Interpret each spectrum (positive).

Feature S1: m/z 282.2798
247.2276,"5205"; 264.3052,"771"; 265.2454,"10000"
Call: Best ion formula, uncertain: C18H36NO+. Much of the strong signal is not assigned to this ion. Retention time: 589 s.

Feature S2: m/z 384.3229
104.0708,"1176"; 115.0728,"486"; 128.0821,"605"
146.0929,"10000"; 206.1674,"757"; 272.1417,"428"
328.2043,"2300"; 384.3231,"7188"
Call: C21H42N3O3+; most likely C21H41N3O3 as [M+H]+. No structure assigned. Retention time: 600 s.
Chance of each structure for C21H41N3O3 [M+H]+: 0.15 CCCCCCCCCCCCCCCC(=O)NC(=N)N(C)CC(=O)OC (in silico); 0.85 not listed
Annotated peaks: 384.3231: C21H42N3O3+ (precursor); 146.0929: C5H12N3O2+; 128.0821: C5H10N3O+; 104.0708: C4H10NO2+

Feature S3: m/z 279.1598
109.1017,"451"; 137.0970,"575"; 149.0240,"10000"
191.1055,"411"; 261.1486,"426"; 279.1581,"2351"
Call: Tentatively Dibutyl phthalate, CCCCOC(=O)c1ccccc1C(=O)OCCCC or a related isomer (C16H22O4, [M+H]+). Class: Benzene and substituted derivatives. Retention time: 604 s.
Chance of each structure for C16H22O4 [M+H]+: 0.50 Dibutyl phthalate, CCCCOC(=O)c1ccccc1C(=O)OCCCC; 0.07 Diisobutyl phthalate, CC(C)COC(=O)c1ccccc1C(=O)OCC(C)C; 0.05 MEHP, CCCCC(CC)COC(=O)c1ccccc1C(=O)O; 0.38 not listed
Annotated peaks: 279.1581: C16H23O4+ (precursor); 261.1486: C16H21O3+ (H2O lost); 149.0240: C8H5O3+ (C8H18O lost); 137.0970: C9H13O+ (C7H10O3 lost); 109.1017: C8H13+ (C8H10O4 lost)

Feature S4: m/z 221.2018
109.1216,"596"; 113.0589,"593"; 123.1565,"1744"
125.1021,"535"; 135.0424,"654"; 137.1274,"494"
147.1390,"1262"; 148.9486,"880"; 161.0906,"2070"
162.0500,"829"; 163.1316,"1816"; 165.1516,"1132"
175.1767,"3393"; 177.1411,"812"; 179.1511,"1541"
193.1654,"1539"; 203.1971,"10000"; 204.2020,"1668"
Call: Best ion formula, uncertain: C14H25N2+. A better scan would help confirm this. Retention time: 607 s.

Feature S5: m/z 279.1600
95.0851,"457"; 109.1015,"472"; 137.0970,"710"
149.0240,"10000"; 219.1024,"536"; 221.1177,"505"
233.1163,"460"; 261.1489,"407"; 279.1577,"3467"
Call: C16H23O4+; most likely C16H22O4 as [M+H]+. No structure assigned. Retention time: 613 s.
Chance of each structure for C16H22O4 [M+H]+: 0.30 Dibutyl phthalate, CCCCOC(=O)c1ccccc1C(=O)OCCCC; 0.07 Diisobutyl phthalate, CC(C)COC(=O)c1ccccc1C(=O)OCC(C)C; 0.05 MEHP, CCCCC(CC)COC(=O)c1ccccc1C(=O)O; 0.58 not listed
Annotated peaks: 279.1577: C16H23O4+ (precursor); 261.1489: C16H21O3+ (H2O lost); 221.1177: C13H17O3+ (C3H6O lost); 219.1024: C13H15O3+ (C3H8O lost); 149.0240: C8H5O3+ (C8H18O lost); 137.0970: C9H13O+ (C7H10O3 lost); 109.1015: C8H13+ (C8H10O4 lost); 95.0851: C7H11+ (C9H12O4 lost)

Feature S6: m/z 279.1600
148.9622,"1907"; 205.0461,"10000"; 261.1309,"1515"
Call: Composition C16H23O4+; not identified further. A better scan would help confirm this. Much of the strong signal is not assigned to this ion. Retention time: 614 s.

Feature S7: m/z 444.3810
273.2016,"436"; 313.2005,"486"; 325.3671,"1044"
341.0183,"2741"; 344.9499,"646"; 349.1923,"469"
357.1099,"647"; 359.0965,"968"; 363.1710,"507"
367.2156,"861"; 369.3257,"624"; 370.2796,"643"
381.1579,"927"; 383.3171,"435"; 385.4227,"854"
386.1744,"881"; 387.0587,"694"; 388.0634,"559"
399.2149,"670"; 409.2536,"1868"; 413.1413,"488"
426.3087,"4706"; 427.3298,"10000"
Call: Reads as siloxane background ion. A better scan would help confirm this. Retention time: 617 s.

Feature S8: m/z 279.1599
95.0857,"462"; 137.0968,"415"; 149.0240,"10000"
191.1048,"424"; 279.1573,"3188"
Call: C16H23O4+; most likely C16H22O4 as [M+H]+. No structure assigned. A better scan would help confirm this. Retention time: 622 s.
Chance of each structure for C16H22O4 [M+H]+: 0.30 Dibutyl phthalate, CCCCOC(=O)c1ccccc1C(=O)OCCCC; 0.05 Diisobutyl phthalate, CC(C)COC(=O)c1ccccc1C(=O)OCC(C)C; 0.03 Octyl hydrogen phthalate, CCCCCCCCOC(=O)c1ccccc1C(=O)O; 0.62 not listed
Annotated peaks: 279.1573: C16H23O4+ (precursor); 149.0240: C8H5O3+ (C8H18O lost); 137.0968: C9H13O+ (C7H10O3 lost); 95.0857: C7H11+ (C9H12O4 lost)

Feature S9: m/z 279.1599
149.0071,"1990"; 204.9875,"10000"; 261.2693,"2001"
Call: Composition C16H23O4+; not identified further. A better scan would help confirm this. Much of the strong signal is not assigned to this ion. Retention time: 623 s.

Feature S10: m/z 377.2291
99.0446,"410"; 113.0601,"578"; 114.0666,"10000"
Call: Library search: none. No confident formula. Fragments with one fitting formula: 114.0666 C4H8N3O+, 113.0601 C6H9O2+. Retention time: 624 s.

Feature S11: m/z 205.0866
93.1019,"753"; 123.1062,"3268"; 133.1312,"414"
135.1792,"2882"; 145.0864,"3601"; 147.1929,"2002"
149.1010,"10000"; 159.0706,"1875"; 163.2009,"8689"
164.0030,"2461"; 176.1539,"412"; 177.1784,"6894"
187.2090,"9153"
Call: Best ion formula, uncertain: C12H13O3+. A better scan would help confirm this. Much of the strong signal is not assigned to this ion. Retention time: 627 s.

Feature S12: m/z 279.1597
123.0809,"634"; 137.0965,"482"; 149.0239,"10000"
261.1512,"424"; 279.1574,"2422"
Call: C16H23O4+; most likely C16H22O4 as [M+H]+. No structure assigned. Class: Benzene and substituted derivatives. Retention time: 635 s.
Chance of each structure for C16H22O4 [M+H]+: 0.17 Dibutyl phthalate, CCCCOC(=O)c1ccccc1C(=O)OCCCC; 0.08 Diisobutyl phthalate, CC(C)COC(=O)c1ccccc1C(=O)OCC(C)C; 0.04 Octyl hydrogen phthalate, CCCCCCCCOC(=O)c1ccccc1C(=O)O; 0.04 MEHP, CCCCC(CC)COC(=O)c1ccccc1C(=O)O; 0.67 not listed
Annotated peaks: 279.1574: C16H23O4+ (precursor); 149.0239: C8H5O3+ (C8H18O lost); 137.0965: C9H13O+ (C7H10O3 lost); 123.0809: C8H11O+ (C8H12O3 lost)

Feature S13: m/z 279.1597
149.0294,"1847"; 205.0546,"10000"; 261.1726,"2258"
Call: Composition C16H23O4+; not identified further. A better scan would help confirm this. Much of the strong signal is not assigned to this ion. Retention time: 635 s.

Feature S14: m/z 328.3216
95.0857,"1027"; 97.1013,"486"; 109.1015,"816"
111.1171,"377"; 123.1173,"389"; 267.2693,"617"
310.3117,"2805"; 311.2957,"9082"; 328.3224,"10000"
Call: [M+H]+ of C20H41NO2; probably NAE 18:0, CCCCCCCCCCCCCCCCCC(=O)NCCO or a near isomer. Retention time: 641 s.
Chance of each structure for C20H41NO2 [M+H]+: 0.70 NAE 18:0, CCCCCCCCCCCCCCCCCC(=O)NCCO; 0.30 not listed
Annotated peaks: 328.3224: C20H42NO2+ (precursor); 311.2957: C20H39O2+ (NH3 lost); 310.3117: C20H40NO+ (H2O lost); 267.2693: C18H35O+ (C2H7NO lost); 123.1173: C9H15+; 111.1171: C8H15+; 109.1015: C8H13+; 97.1013: C7H13+; 95.0857: C7H11+

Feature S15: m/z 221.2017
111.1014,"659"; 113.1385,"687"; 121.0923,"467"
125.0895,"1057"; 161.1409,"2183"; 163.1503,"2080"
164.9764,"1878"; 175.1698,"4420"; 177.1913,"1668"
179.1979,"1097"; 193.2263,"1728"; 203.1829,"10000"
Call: Best ion formula, uncertain: C14H25N2+. A better scan would help confirm this. Retention time: 647 s.

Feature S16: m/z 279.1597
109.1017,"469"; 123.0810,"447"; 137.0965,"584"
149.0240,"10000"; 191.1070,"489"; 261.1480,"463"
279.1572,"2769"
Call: C16H23O4+; most likely C16H22O4 as [M+H]+. No structure assigned. Retention time: 657 s.
Chance of each structure for C16H22O4 [M+H]+: 0.30 Dibutyl phthalate, CCCCOC(=O)c1ccccc1C(=O)OCCCC; 0.07 Diisobutyl phthalate, CC(C)COC(=O)c1ccccc1C(=O)OCC(C)C; 0.05 MEHP, CCCCC(CC)COC(=O)c1ccccc1C(=O)O; 0.58 not listed
Annotated peaks: 279.1572: C16H23O4+ (precursor); 191.1070: C12H15O2+ (C4H8O2 lost); 149.0240: C8H5O3+ (C8H18O lost); 137.0965: C9H13O+ (C7H10O3 lost); 123.0810: C8H11O+ (C8H12O3 lost); 109.1017: C8H13+ (C8H10O4 lost)

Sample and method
Instrument: LTQ Velos ETD
Run type: pooled QC
Method: LC-MS/MS lipidomics, positive mode
Project: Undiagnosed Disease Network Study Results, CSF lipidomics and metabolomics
